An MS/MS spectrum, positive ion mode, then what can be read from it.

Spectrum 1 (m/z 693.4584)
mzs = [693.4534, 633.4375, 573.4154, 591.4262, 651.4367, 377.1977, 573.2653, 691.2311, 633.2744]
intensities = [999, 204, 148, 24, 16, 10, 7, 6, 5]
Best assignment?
Tentative composition C34H70KO11+. Another ion of the same compound would help confirm this. tR 2.3 min.

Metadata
Preparation in this study: Serum lipid extraction.
Method: LC-QTOF positive mode
Run type: pooled QC
Project: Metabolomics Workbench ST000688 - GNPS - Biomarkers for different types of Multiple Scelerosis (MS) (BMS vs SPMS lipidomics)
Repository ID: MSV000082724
